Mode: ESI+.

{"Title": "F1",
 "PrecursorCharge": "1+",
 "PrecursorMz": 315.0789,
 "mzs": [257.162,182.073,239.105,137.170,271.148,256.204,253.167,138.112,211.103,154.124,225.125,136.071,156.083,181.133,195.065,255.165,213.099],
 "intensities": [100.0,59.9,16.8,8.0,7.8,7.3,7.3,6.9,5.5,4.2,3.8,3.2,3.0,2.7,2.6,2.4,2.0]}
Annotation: Best ion formula, uncertain: C10H16N2NaO8+. This scan alone may not settle the call. Some main peaks are unassigned, so the spectrum may be mixed. It comes off at 212 s.

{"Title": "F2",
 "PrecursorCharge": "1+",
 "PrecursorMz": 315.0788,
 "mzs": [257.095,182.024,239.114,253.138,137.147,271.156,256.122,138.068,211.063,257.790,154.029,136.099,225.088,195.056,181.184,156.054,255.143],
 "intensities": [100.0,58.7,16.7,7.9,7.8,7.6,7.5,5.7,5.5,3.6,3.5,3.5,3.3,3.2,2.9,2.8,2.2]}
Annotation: Best ion formula, uncertain: C10H16N2NaO8+. This scan alone may not settle the call. Some main peaks are unassigned, so the spectrum may be mixed. It comes off at 213 s.

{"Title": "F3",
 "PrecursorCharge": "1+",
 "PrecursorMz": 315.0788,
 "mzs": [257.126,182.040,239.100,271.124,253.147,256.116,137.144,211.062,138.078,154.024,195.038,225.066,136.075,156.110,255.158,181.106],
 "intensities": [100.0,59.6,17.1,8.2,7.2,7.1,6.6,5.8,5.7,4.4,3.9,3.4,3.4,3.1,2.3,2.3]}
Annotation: Best ion formula, uncertain: C10H16N2NaO8+. This scan alone may not settle the call. Some main peaks are unassigned, so the spectrum may be mixed. It comes off at 214 s.

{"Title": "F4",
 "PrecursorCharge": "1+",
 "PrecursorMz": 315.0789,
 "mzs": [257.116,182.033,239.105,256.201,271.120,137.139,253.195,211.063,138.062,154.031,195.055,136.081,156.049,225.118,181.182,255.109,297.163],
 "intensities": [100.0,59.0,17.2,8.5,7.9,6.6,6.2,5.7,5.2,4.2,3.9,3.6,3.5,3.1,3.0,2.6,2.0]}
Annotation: Best ion formula, uncertain: C10H16N2NaO8+. This scan alone may not settle the call. Some main peaks are unassigned, so the spectrum may be mixed. It comes off at 215 s.

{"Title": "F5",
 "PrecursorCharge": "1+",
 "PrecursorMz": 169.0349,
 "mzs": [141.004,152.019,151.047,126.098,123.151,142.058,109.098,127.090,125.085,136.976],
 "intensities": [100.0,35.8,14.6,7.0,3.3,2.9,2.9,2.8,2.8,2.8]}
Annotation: Likely Uric acid, O=c1[nH]c(=O)c2[nH]c(O)nc2[nH]1 (C5H4N4O3, [M+H]+). This scan alone may not settle the call. Confidence 0.79. It comes off at 215 s.
Ranked candidates for C5H4N4O3 [M+H]+: Uric acid, O=c1[nH]c(=O)c2[nH]c(O)nc2[nH]1: 0.79; other: 0.21

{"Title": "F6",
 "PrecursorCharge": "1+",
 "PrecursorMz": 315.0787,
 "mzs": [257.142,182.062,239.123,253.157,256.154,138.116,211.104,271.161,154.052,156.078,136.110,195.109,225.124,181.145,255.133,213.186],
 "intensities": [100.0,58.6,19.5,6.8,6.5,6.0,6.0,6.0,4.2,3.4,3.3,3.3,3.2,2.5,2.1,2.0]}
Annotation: The ion is C10H16N2NaO8+. This scan alone may not settle the call. Some main peaks are unassigned, so the spectrum may be mixed. It comes off at 216 s.

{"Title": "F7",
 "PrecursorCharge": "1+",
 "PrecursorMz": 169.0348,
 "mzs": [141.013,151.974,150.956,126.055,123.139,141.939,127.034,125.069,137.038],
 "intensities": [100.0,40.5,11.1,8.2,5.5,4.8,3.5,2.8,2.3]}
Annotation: Best ion formula, uncertain: C5H5N4O3+. This scan alone may not settle the call. Some main peaks are unassigned, so the spectrum may be mixed. It comes off at 216 s.

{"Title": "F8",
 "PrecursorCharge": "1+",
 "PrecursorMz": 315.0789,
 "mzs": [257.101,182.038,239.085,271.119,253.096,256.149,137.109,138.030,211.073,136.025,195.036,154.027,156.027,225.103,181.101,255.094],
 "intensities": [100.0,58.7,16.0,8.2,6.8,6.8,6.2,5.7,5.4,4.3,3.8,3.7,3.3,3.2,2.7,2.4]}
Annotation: The ion is C10H16N2NaO8+. This scan alone may not settle the call. Some main peaks are unassigned, so the spectrum may be mixed. It comes off at 216 s.

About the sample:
Species: Homo sapiens
Mass spectrometer: LTQ Orbitrap Velos (Thermo Scientific)
Material: maternal plasma
Data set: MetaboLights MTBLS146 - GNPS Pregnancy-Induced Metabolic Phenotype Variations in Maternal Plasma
